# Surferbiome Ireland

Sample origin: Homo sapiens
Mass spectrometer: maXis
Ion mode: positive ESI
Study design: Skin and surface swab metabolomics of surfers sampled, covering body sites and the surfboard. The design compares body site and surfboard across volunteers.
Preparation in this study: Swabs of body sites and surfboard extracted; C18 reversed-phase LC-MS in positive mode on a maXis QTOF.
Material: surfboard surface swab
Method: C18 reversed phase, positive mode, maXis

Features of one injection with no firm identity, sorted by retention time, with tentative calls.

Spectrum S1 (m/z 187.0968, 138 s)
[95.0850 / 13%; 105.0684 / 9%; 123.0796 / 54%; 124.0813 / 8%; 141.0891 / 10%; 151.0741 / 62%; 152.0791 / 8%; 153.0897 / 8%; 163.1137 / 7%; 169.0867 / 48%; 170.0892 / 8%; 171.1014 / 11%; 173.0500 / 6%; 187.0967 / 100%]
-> Losses from the precursor: H2O to 169.0867, CH2O2 + H2O to 123.0796. Peaks explained: 169.0867 C9H13O3+, 123.0796 C8H11O+. C9H15O4+; most likely C9H14O4 as [M+H]+. No structure assigned.

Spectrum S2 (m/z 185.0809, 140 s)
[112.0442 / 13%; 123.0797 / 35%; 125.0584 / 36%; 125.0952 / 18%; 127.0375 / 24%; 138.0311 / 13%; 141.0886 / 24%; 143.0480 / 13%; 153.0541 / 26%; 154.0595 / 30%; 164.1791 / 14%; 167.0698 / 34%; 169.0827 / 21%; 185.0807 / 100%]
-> Losses from the precursor: H2O to 167.0698, CH4O to 153.0541, C2H4O2 to 125.0584. Fragments: 167.0698 C9H11O3+, 123.0797 C8H11O+. C9H13O4+; most likely C9H12O4 as [M+H]+. No structure assigned.

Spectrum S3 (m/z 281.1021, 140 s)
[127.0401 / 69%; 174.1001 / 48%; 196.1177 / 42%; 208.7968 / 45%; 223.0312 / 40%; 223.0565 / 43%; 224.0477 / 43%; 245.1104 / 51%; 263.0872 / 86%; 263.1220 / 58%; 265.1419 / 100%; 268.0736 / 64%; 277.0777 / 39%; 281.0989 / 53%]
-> Ion formula probably C14H17O6+. A better scan would help confirm this. Some main peaks are unassigned, so the spectrum may be mixed.

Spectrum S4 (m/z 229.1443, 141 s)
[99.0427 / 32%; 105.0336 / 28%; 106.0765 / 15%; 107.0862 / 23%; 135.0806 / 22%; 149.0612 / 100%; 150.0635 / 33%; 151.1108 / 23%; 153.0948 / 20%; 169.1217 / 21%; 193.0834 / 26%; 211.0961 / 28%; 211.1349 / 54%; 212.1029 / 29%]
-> Losses from the precursor: C2H4O2 to 169.1217. The ion is C12H21O4+. A better scan would help confirm this. Some main peaks are unassigned, so the spectrum may be mixed.

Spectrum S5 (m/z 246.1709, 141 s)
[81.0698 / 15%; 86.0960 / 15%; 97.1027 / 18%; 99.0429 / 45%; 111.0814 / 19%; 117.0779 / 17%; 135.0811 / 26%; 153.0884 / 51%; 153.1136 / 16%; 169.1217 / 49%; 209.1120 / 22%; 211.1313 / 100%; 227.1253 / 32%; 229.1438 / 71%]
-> Losses from the precursor: NH3 to 229.1438. The ion is C12H24NO4+. A better scan would help confirm this.

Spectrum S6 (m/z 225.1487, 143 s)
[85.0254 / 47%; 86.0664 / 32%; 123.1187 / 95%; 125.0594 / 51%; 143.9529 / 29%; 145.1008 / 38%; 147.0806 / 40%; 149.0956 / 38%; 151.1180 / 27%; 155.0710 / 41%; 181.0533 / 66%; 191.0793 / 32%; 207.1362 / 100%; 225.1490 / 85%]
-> The ion is C13H21O3+. Some main peaks are unassigned, so the spectrum may be mixed.

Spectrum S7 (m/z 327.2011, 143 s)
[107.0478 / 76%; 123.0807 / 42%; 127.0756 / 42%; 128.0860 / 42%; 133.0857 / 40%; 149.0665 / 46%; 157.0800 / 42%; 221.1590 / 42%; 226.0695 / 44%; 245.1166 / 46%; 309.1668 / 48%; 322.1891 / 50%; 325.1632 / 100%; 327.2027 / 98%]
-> Ion formula probably C14H31O8+. A better scan would help confirm this. Some main peaks are unassigned, so the spectrum may be mixed.

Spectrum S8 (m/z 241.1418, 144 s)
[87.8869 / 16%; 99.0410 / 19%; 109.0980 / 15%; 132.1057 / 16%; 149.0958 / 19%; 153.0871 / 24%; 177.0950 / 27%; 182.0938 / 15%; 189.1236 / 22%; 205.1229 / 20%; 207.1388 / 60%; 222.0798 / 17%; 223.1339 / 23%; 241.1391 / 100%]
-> Losses from the precursor: C5H8O4 to 109.0980. Formula: undetermined. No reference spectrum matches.

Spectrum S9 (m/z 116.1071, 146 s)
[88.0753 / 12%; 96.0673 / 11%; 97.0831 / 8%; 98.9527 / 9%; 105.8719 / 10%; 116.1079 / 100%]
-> Losses from the precursor: C2H4 to 88.0753. The ion is C6H14NO+.

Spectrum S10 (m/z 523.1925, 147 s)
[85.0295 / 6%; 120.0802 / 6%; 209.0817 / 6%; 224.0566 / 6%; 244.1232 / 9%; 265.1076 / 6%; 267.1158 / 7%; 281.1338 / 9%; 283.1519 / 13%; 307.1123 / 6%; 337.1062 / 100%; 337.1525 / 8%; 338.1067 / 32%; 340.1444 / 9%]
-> By mass alone: 120.0802 C8H10N+. Formula: undetermined. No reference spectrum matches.

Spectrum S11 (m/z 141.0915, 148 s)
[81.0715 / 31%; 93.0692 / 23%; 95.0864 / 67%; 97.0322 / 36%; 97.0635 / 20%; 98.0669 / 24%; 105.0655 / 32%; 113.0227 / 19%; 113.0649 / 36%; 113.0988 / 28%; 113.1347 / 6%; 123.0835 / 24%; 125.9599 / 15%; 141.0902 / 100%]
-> Losses from the precursor: CH2O2 to 95.0864. Fragment formulas: 95.0864 C7H11+, 93.0692 C7H9+. C8H13O2+; most likely C8H12O2 as [M+H]+. No structure assigned.

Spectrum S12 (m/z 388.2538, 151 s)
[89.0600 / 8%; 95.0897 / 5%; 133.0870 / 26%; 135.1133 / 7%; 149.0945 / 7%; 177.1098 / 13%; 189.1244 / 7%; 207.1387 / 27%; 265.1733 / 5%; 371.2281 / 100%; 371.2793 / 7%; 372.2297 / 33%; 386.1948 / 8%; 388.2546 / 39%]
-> Losses from the precursor: NH3 to 371.2281. [M+NH4]+ of C16H34O9, probably Octaethylene glycol, OCCOCCOCCOCCOCCOCCOCCOCCO. A better scan would help confirm this.
Structure candidates for C16H34O9 [M+NH4]+, most likely first: Octaethylene glycol, OCCOCCOCCOCCOCCOCCOCCOCCO, p=0.79; other, p=0.21

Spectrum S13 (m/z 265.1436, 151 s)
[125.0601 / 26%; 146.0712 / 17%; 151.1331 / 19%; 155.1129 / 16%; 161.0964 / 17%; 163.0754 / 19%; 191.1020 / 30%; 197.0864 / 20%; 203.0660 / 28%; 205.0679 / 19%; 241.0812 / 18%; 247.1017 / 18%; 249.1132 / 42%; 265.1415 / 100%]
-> Fragments: 249.1132 C14H17O4+, 163.0754 C10H11O2+, 161.0964 C11H13O+, 125.0601 C7H9O2+. C15H21O4+; most likely C15H20O4 as [M+H]+. No structure assigned. Some main peaks are unassigned, so the spectrum may be mixed.

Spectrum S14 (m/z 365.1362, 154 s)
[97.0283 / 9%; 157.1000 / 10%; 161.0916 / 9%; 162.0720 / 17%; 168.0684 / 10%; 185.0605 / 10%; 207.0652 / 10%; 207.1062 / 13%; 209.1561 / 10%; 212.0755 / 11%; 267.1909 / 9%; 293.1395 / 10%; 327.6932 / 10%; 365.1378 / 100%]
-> The ion is C20H22NaO5+. Another ion of the same compound would help confirm this.

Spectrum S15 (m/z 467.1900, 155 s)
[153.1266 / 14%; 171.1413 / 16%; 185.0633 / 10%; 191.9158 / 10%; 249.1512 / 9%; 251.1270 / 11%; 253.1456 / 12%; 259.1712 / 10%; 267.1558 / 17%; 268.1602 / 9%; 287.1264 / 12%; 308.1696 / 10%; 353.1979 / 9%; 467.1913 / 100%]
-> Losses from the precursor: C6H12O6 to 287.1264. Ion formula probably C21H32NaO10+. Another ion of the same compound would help confirm this.

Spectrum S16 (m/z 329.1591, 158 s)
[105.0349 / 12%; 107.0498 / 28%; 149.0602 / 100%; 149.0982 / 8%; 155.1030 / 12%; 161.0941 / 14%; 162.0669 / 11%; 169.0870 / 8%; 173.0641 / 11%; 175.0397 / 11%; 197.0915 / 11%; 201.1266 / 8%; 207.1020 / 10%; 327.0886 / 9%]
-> C16H25O7+; most likely C16H24O7 as [M+H]+. No structure assigned. A better scan would help confirm this.
Structure candidates for C16H24O7 [M+H]+, most likely first: CC(O)CCc1ccc(OC2OC(CO)C(O)C(O)C2O)cc1, p=0.06; Rhododendrin, CC(CCc1ccc(O)cc1)OC1OC(CO)C(O)C(O)C1O, p=0.04; other, p=0.90

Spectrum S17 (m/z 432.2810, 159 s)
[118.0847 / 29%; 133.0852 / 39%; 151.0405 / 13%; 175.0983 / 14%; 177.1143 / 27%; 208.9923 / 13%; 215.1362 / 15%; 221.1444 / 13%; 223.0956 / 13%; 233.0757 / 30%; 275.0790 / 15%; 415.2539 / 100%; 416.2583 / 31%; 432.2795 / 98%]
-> Losses from the precursor: NH3 to 415.2539. The ion is C18H42NO10+. A better scan would help confirm this.

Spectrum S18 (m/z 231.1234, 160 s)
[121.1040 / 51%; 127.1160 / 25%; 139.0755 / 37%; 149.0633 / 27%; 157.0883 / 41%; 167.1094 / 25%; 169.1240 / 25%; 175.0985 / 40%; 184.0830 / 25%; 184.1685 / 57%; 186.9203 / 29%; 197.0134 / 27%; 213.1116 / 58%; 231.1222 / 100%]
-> Losses from the precursor: H2O to 213.1116. Fragment formulas: 213.1116 C11H17O4+, 139.0755 C8H11O2+. Ion formula probably C11H19O5+. Some main peaks are unassigned, so the spectrum may be mixed.

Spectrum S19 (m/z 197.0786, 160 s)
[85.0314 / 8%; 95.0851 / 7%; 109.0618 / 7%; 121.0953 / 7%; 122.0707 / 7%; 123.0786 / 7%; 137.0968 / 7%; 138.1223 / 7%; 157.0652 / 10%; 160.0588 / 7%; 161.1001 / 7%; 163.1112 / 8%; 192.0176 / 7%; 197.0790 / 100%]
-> Losses from the precursor: C2H2O3 to 123.0786. Ion formula probably C8H14NaO4+. A better scan would help confirm this.

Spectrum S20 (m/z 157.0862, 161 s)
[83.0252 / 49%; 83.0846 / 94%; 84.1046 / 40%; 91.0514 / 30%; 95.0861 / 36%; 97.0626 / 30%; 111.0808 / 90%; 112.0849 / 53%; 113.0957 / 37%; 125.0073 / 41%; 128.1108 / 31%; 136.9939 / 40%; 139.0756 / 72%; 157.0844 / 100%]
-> Losses from the precursor: H2O to 139.0756, CO2 to 113.0957, CH2O2 to 111.0808, C2H2O3 to 83.0846. Formula candidates: C8H13O3+ 0.81. If C8H13O3+: main product ions: 139.0756 C8H11O2+, 111.0808 C7H11O+, 83.0846 C6H11+. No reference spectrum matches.

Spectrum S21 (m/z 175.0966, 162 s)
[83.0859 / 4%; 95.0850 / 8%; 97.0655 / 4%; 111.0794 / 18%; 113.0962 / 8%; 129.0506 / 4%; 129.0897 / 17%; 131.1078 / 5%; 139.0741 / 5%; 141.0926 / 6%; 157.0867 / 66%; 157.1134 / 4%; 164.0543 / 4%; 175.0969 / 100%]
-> Losses from the precursor: H2O to 157.0867, CH2O2 to 129.0897, CH2O2 + H2O to 111.0794. Assigned ions: 157.0867 C8H13O3+, 111.0794 C7H11O+, 95.0850 C7H11+. C8H15O4+; most likely C8H14O4 as [M+H]+. No structure assigned.

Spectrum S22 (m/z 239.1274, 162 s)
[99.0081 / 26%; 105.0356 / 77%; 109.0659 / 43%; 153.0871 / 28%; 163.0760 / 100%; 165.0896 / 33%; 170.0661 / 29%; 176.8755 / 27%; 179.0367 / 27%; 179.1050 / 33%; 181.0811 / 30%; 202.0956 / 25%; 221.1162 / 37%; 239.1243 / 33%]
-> Losses from the precursor: H2O to 221.1162, C2H4O2 to 179.1050. Peaks explained: 221.1162 C13H17O3+, 163.0760 C10H11O2+. Ion formula probably C13H19O4+. Some main peaks are unassigned, so the spectrum may be mixed.

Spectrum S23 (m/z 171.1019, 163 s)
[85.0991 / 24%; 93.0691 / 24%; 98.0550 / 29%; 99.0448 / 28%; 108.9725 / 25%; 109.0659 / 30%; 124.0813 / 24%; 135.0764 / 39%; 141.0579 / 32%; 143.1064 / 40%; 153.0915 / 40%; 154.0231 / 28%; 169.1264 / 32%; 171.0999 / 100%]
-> Losses from the precursor: H2O to 153.0915, CO to 143.1064. By mass alone: 99.0448 C5H7O2+, 93.0691 C7H9+. Formula: undetermined. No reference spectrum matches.

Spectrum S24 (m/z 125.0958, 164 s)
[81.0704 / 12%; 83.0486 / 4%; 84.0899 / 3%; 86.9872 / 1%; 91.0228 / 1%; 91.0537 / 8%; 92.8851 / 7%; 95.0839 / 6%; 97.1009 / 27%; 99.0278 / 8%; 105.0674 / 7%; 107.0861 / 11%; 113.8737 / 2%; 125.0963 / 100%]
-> Losses from the precursor: H2O to 107.0861, CO to 97.1009, CH2O to 95.0839, C3H6 to 83.0486. The ion is C8H13O+. A better scan would help confirm this.
Structure candidates for C8H12O [M+H]+, most likely first: 2,5,5-trimethylcyclopent-2-en-1-one, CC1=CCC(C)(C)C1=O, p=0.04; 2,3-Dimethyl-2-cyclohexen-1-one, CC1=C(C)C(=O)CCC1, p=0.03; 3,5-dimethylhexa-2,4-dienal, CC(C)=CC(C)=CC=O, p=0.03; CC1=C(C=O)C(C)CC1 (in silico), p=0.03; other, p=0.87

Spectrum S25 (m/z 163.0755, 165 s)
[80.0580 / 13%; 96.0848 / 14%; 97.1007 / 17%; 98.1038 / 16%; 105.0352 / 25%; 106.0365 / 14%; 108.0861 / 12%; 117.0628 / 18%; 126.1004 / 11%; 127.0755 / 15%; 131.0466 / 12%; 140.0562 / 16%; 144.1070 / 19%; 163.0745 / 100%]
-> C10H11O2+; most likely C10H10O2 as [M+H]+. No structure assigned. Some main peaks are unassigned, so the spectrum may be mixed.

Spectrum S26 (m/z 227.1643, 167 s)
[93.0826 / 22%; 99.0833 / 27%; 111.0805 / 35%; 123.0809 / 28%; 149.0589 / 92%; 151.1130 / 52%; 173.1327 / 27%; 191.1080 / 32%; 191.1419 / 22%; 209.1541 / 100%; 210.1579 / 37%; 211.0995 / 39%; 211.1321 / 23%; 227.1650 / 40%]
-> Losses from the precursor: H2O to 209.1541, 2 H2O to 191.1419, 3 H2O to 173.1327. Peaks explained: 209.1541 C13H21O2+, 173.1327 C13H17+, 123.0809 C8H11O+, 111.0805 C7H11O+. The ion is C13H23O3+. Some main peaks are unassigned, so the spectrum may be mixed.

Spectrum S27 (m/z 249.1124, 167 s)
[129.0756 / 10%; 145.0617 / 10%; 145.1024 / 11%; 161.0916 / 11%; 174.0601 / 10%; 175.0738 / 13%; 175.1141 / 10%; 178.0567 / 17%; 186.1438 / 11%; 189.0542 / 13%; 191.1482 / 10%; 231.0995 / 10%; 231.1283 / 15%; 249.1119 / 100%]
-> Ion formula probably C14H17O4+.

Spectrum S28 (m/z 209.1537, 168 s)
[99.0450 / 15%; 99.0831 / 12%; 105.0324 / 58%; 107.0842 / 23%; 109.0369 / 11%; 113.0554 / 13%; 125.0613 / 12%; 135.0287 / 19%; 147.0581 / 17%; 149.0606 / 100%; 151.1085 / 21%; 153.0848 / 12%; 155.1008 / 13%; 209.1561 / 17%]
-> Ion formula probably C13H21O2+. Some main peaks are unassigned, so the spectrum may be mixed.

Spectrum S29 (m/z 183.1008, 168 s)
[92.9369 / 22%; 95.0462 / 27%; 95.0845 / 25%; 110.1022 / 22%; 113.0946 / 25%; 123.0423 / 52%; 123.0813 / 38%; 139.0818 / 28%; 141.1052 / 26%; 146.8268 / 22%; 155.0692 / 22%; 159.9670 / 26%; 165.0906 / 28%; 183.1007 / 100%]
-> Losses from the precursor: H2O to 165.0906, C2H4 to 155.0692. Ion formula probably C8H16NaO3+. A better scan would help confirm this.
